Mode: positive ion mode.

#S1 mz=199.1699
81.0697	219	C6H9+
83.0872	281
95.0846	213
97.1010	434	C7H13+
107.0859	285	C8H11+ (C4H12O2 lost)
111.0789	350
121.1027	392
125.0970	558	C8H13O+ (C4H10O lost)
163.1495	999	C12H19+ (2 H2O lost)
181.1601	852	C12H21O+ (H2O lost)
Annotation: Ion formula probably C12H23O2+. The call may need more than this one scan. Eluted at 4.2 min.
Ranked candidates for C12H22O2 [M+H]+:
  5-Dodecanolide, CCCCCCCC1CCCC(=O)O1: 30%
  gamma-Dodecalactone, CCCCCCCCC1CCC(=O)O1: 6%
  7-Hexyloxepan-2-one, CCCCCCC1CCCCC(=O)O1: 6%
  none of these: 58%

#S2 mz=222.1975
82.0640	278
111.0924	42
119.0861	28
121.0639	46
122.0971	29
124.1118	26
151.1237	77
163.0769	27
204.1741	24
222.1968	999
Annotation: Ion formula probably C13H24N3+. The call may need more than this one scan. Eluted at 3.2 min.

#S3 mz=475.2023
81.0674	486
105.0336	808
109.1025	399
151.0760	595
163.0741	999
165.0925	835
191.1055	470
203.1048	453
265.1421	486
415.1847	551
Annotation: Not annotated. Eluted at 4.4 min.

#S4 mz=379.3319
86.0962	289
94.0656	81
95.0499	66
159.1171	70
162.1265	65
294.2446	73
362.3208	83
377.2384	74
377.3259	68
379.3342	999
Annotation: Formula candidates: C23H43N2O2+, score 0.22. Small ions: 159.1171 C12H15+, 95.0499 C6H7O+, 94.0656 C6H8N+, 86.0962 C5H12N+. Commonly read as 86.0962 (leucine or isoleucine immonium), though other structures fit. Eluted at 4.4 min.

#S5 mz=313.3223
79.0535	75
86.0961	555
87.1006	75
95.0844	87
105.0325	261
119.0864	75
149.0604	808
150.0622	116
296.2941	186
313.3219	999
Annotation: Likely formula C19H40N2O ([M+H]+, ion C19H41N2O+). Eluted at 4.5 min.

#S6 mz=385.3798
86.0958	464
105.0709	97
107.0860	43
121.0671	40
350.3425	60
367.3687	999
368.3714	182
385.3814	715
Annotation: Mass differences fit H2O to 367.3687. Small ions: 105.0709 C8H9+. Eluted at 4.3 min.

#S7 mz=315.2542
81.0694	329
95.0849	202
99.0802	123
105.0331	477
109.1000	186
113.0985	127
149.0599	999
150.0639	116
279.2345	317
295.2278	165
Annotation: The ion is C18H35O4+. A better scan would help confirm this. Eluted at 4.5 min.

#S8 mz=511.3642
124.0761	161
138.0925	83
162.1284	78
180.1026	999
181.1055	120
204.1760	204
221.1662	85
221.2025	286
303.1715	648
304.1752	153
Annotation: Small ions: 162.1284 C11H16N+, 138.0925 C8H12NO+, 124.0761 C7H10NO+. Eluted at 3.7 min.

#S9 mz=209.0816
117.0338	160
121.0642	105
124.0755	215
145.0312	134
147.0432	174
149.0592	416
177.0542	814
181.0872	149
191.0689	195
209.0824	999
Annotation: Mass differences fit CO to 181.0872, CH4O to 177.0542, C2H4O2 to 149.0592. Eluted at 3.0 min.

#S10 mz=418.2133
120.0810	89	C8H10N+
219.0921	190	C15H11N2+
220.0991	104
233.1077	183	C16H13N2+
234.1138	124	C13H16NO3+
235.1242	183	C16H15N2+
249.1379	120
294.1371	999	C18H18N2O2+•
295.1405	276
418.2123	474	C25H28N3O3+ (precursor)
Annotation: Ion formula probably C25H28N3O3+. Eluted at 3.1 min.
Ranked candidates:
  Milveterol, O=CNc1cc(C(O)CNCCc2ccc(NCC(O)c3ccccc3)cc2)ccc1O as [M+H-H2O]+: 10%
  CCc1cc(C(=O)OOCc2ccccc2)c(C)nc1-c1ccc2c(ccn2C)c1 as [M+NH4]+: 4%
  none of these: 86%

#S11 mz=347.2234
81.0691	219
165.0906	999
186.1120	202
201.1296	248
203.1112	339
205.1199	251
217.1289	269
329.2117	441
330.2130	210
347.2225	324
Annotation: Ion formula probably C21H31O4+. Eluted at 4.4 min.

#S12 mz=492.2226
81.0685	75
89.0627	61
105.0327	247
117.0898	114
149.0232	144	C8H5O3+
149.0608	999	C9H9O2+
163.0769	207
165.0914	225	C10H13O2+
193.0847	288
194.0979	57	C14H12N+
Annotation: Likely formula C25H30O9 ([M+NH4]+, ion C25H34NO9+). A better scan would help confirm this. Eluted at 4.4 min.

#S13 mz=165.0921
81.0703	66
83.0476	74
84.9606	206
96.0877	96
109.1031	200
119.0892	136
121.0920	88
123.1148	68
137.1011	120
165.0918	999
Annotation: Ion formula probably C10H13O2+. May be an in-source fragment. Eluted at 4.4 min.

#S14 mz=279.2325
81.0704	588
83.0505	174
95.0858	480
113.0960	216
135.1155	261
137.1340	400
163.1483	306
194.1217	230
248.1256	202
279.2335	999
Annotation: The ion is C18H31O2+. Much of the strong signal is not assigned to this ion. Eluted at 4.1 min.

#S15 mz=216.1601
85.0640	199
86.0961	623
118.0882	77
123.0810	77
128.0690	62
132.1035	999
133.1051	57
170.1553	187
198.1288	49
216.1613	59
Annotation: Ion formula probably C11H22NO3+. This ion alone may not settle the call. Eluted at 3.3 min.

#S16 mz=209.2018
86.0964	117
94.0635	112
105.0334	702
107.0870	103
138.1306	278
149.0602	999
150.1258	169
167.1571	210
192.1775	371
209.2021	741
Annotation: Ion formula probably C13H25N2+. This ion alone may not settle the call. Much of the strong signal is not assigned to this ion. Eluted at 3.3 min.

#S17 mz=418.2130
130.0659	999	C9H8N+
131.0696	125
213.1392	38
229.1353	125	C14H17N2O+
289.1561	841	C16H21N2O3+
290.1601	133
301.1565	187	C17H21N2O3+
418.2164	244	C25H28N3O3+ (precursor)
Annotation: Likely formula C25H27N3O3 ([M+H]+, ion C25H28N3O3+). Eluted at 4.1 min.

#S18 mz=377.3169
149.0579	54
152.1454	58
164.1420	82
232.2052	86
276.2319	64	C18H30NO+
294.2442	146	C18H32NO2+ (C5H9N lost)
295.2413	70
360.2903	747	C23H38NO2+ (NH3 lost)
361.2971	163	C23H39NO2+•
377.3181	999	C23H41N2O2+ (precursor)
Annotation: Ion formula probably C23H41N2O2+. Eluted at 4.2 min.

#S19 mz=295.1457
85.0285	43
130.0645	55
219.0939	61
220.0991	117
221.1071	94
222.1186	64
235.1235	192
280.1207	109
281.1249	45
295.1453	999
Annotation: Ion formula probably C18H19N2O2+. Eluted at 3.8 min.

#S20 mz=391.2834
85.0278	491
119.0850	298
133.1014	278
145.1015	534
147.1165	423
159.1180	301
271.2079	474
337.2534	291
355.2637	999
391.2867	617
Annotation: Small ions: 159.1180 C12H15+, 145.1015 C11H13+, 133.1014 C10H13+. Eluted at 4.2 min.

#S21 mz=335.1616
199.0883	106
212.1074	120	C14H14NO+
227.0823	92
229.1349	365	C14H17N2O+
243.1141	129	C14H15N2O2+ (C3H8O3 lost)
257.1296	990	C15H17N2O2+ (C2H6O3 lost)
258.1348	107
285.1243	601	C16H17N2O3+ (CH6O2 lost)
303.1356	999	C16H19N2O4+ (CH4O lost)
304.1402	148
Annotation: Likely formula C17H22N2O5 ([M+H]+, ion C17H23N2O5+). Eluted at 3.1 min.

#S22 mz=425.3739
86.0954	179
145.1328	289
151.0764	128	C9H11O2+
191.1065	86	C12H15O2+
233.0901	77
257.1426	91
296.0918	91
407.2898	110
407.3658	999	C25H47N2O2+ (H2O lost)
425.3746	95	C25H49N2O3+ (precursor)
Annotation: Likely formula C25H48N2O3 ([M+H]+, ion C25H49N2O3+). A better scan would help confirm this. Eluted at 4.9 min.

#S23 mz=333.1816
105.0329	352	C7H5O+
149.0602	999	C9H9O2+
150.0626	151
176.0741	92
213.1066	162
243.1525	94
245.1276	181
257.1668	280	C16H21N2O+ (C2H4O3 lost)
301.1646	154
333.1811	614	C18H25N2O4+ (precursor)
Annotation: Likely formula C18H24N2O4 ([M+H]+, ion C18H25N2O4+). Eluted at 3.3 min.

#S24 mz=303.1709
120.0807	121	C8H10N+
121.0871	66	C5H13O3+
124.0754	301	C7H10NO+
132.0303	95
134.0972	95	C9H12N+
136.1100	62
180.1030	999	C10H14NO2+
181.1057	69
248.1162	59
303.1684	60	C17H23N2O3+ (precursor)
Annotation: Likely formula C17H22N2O3 ([M+H]+, ion C17H23N2O3+). Eluted at 3.8 min.

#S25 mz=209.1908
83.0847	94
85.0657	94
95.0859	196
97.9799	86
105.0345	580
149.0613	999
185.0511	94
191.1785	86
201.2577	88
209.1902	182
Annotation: Ion formula probably C14H25O+. Eluted at 4.6 min.

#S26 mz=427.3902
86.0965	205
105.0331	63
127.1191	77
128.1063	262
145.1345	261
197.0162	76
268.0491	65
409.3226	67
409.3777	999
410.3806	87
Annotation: Ion formula probably C25H51N2O3+. Eluted at 5.3 min.

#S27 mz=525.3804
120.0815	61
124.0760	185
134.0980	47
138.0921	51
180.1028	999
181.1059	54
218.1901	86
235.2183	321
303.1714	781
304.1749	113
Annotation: Small ions: 138.0921 C8H12NO+, 124.0760 C7H10NO+, 120.0815 C8H10N+. Eluted at 3.8 min.

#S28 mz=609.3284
120.0808	56	C8H10N+
121.0888	50
124.0758	151	C7H10NO+
138.0927	60	C8H12NO+
164.0714	43	C9H10NO2+
180.1026	999	C10H14NO2+
181.1057	89
303.1717	868	C17H23N2O3+
304.1746	154
484.2441	79	C26H34N3O6+
Annotation: Likely formula C33H44N4O7 ([M+H]+, ion C33H45N4O7+). Likely class: Tetrapyrroles and derivatives. Eluted at 3.3 min.
Ranked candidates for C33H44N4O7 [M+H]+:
  CCC1=C(C)C(Cc2[nH]c(Cc3[nH]c(CC4NC(=O)C(C)=C4CCO)c(C)c3CCC(=O)O)c(CCC(=O)O)c2C)NC1=O: 30%
  CC=C1C(=O)NC(Cc2[nH]c(Cc3[nH]c(=CC4NC(=O)C(C)C4CC)c(=CO)c3CCC(=O)O)c(CCC(=O)O)c2C)C1C: 4%
  CCC1C(=O)NC(Cc2[nH]c(Cc3[nH]c(C=C4NC(=O)C(C)C4CC)c(C)c3CCC(=O)O)c(CCC(=O)O)c2C)C1=CO: 4%
  none of these: 62%

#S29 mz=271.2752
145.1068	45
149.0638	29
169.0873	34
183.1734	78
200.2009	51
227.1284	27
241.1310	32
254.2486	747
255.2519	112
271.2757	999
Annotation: Formula candidates: C16H35N2O+, score 0.90. If right, neutral C16H34N2O, [M+H]+. Assuming C16H35N2O+: main product ions: 254.2486 C16H32NO+, 200.2009 C12H26NO+. Mass differences fit NH3 to 254.2486. Eluted at 3.8 min.

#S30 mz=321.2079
95.0847	68
119.0866	60	C9H11+
121.0908	59
135.1205	68
137.0955	136
165.0919	999	C10H13O2+
166.0978	72
171.0616	54
179.1824	63
301.3012	85
Annotation: Tentatively 5'-Carboxy-alpha-chromanol, Cc1c(C)c2c(c(C)c1O)CCC(C)(CCCC(C)C(=O)O)O2 or a related isomer (C19H28O4, [M+H]+). Eluted at 4.5 min.
Ranked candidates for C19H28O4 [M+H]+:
  5'-Carboxy-alpha-chromanol, Cc1c(C)c2c(c(C)c1O)CCC(C)(CCCC(C)C(=O)O)O2: 45%
  Cc1c(C)c2c(c(C)c1O)CCC(C)(CCC(=O)OC(C)C)O2: 4%
  none of these: 51%

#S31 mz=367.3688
81.0685	46
86.0971	421	C5H12N+
87.0986	69
97.0649	36	C6H9O+
99.0491	36
103.1236	81	C5H15N2+
348.1929	38
350.3423	67	C23H44NO+ (NH3 lost)
365.1368	293
367.3714	999	C23H47N2O+ (precursor)
Annotation: A weak lead: FA 18:1 amide of cadaverine, C23H46N2O, [M+H]+. Eluted at 5.2 min.

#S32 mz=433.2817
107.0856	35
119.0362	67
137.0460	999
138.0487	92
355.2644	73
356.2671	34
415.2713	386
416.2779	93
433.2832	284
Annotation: Formula candidates: C23H37N4O4+, score 0.63. If right, neutral C23H36N4O4, [M+H]+. Assuming C23H37N4O4+: fragments: 415.2713 C23H35N4O3+, 137.0460 C5H5N4O+, 119.0362 C5H3N4+. Mass differences fit H2O to 415.2713. Eluted at 4.2 min.

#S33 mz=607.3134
124.0758	147	C7H10NO+
166.0879	93
180.1026	999	C10H14NO2+
245.1293	115	C14H17N2O2+
257.1282	147	C15H17N2O2+
287.1401	129	C16H19N2O3+
301.1567	266	C17H21N2O3+
303.1710	448	C17H23N2O3+
304.1754	104
305.1515	275	C16H21N2O4+
Annotation: Ion formula probably C33H43N4O7+. Eluted at 3.6 min.

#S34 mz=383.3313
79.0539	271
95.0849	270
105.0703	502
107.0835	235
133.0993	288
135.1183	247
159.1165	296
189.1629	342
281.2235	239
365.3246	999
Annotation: Small ions: 105.0703 C8H9+, 79.0539 C6H7+. Eluted at 4.1 min.

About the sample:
Source: Homo sapiens
Mass spectrometer: maXis
Study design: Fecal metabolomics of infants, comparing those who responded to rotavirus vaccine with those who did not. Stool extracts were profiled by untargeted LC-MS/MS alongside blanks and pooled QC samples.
Sample: material: stool; extract: 90% ethanol; cesarean delivery: No; treatment: antibiotic use: Never; clinical group: rotavirus vaccine responder
Dataset: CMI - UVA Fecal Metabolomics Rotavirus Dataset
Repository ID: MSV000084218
